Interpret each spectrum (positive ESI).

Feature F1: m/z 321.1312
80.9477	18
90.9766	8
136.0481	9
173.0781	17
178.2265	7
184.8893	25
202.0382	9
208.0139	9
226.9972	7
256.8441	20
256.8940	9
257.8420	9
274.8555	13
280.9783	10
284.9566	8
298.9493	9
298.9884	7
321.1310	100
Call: Best ion formula, uncertain: C12H26KO7+. This ion alone may not settle the call. Energy setting: 20.

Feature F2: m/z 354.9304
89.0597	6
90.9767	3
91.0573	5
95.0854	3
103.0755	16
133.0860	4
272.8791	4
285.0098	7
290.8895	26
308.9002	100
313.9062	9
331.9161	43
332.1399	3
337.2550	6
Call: Likely inorganic or metal-containing ion. Energy setting: 20.

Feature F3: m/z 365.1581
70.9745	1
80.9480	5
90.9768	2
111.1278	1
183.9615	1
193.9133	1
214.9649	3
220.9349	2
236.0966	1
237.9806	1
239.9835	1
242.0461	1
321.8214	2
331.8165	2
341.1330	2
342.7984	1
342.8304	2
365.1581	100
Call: Best ion formula, uncertain: C14H30KO8+. This ion alone may not settle the call. Energy setting: 20.

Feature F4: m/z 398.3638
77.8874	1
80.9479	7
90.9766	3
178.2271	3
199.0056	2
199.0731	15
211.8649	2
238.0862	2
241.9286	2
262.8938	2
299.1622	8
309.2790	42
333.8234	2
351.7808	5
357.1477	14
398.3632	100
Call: Best ion formula, uncertain: C24H48NO3+. A better scan would help confirm this. Energy setting: 20.

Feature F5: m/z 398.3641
57.0699	2
134.8447	2
138.9924	2
199.0735	12
215.1228	2
256.0695	2
299.1626	7
303.1632	2
309.2792	51	C20H37O2+ (loss of C4H11NO)
328.9448	2
357.1471	6
360.1956	2
377.3279	2
398.3635	100	precursor
Call: Best ion formula, uncertain: C24H48NO3+. Energy setting: 20.
Structure candidates for C24H48NO3 [M]+, most likely first: CCCCCCCCC=CCCCCCCCC(=O)OCC[N+](C)(C)CCO: 21%; something else: 79%

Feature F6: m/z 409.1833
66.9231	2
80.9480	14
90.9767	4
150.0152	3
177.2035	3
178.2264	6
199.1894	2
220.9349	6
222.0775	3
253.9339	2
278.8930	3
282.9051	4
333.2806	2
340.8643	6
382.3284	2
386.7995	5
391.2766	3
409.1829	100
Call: Best ion formula, uncertain: C16H34KO9+. This ion alone may not settle the call. Energy setting: 20.

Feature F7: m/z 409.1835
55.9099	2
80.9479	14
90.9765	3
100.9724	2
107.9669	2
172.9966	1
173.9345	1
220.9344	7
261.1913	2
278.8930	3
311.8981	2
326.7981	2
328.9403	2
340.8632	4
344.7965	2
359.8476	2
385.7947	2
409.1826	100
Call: The ion is C16H34KO9+. This ion alone may not settle the call. Energy setting: 20.

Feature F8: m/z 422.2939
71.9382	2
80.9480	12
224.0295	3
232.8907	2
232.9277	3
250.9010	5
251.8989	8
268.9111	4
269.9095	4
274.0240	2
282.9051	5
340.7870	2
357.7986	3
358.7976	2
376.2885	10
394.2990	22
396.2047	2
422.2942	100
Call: Neutral losses: CO to 394.2990, CH2O2 to 376.2885. Energy setting: 20.

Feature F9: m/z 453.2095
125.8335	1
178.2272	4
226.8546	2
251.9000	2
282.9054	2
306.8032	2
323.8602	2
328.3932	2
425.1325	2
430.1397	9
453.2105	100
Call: Best ion formula, uncertain: C18H38KO10+. This ion alone may not settle the call. Energy setting: 20.

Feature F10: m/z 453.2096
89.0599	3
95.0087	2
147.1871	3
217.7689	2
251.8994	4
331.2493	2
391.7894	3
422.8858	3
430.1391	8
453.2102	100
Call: The ion is C18H38KO10+. This ion alone may not settle the call. Energy setting: 20.

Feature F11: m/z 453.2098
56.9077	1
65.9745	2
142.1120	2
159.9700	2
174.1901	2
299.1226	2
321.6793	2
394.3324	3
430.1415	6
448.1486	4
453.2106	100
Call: The ion is C18H38KO10+. This ion alone may not settle the call. Energy setting: 20.

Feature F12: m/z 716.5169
59.0492	4	C3H7O+
80.9478	5
87.9354	4
101.0599	100	C5H9O2+
105.9200	4
117.0911	5	C6H13O2+
133.0858	4	C6H13O3+
159.1016	8	C8H15O3+
233.1245	4
280.1807	5
291.9781	4
358.3593	4
430.7197	4
496.5088	5	C32H66NO2+
532.2510	4
579.2661	4
585.8940	4
610.4731	5
Call: Best ion formula, uncertain: C35H74NO13+. A better scan would help confirm this. Energy setting: 20.

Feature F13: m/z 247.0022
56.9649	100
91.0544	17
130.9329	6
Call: Likely inorganic or metal-containing ion. Energy setting: 80.

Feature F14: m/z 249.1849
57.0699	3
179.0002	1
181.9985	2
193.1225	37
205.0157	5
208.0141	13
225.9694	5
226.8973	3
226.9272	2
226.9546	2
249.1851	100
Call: Neutral losses: C4H8 to 193.1225. Low-mass fragments fit 57.0699 C4H9+. Energy setting: 20.

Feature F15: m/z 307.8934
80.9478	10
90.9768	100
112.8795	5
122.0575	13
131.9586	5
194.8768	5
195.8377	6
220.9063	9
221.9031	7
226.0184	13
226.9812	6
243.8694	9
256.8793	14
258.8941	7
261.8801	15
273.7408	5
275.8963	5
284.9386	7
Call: Likely inorganic or metal-containing ion. Energy setting: 25.

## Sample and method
Organism listed for the study: Homo sapiens
Dataset: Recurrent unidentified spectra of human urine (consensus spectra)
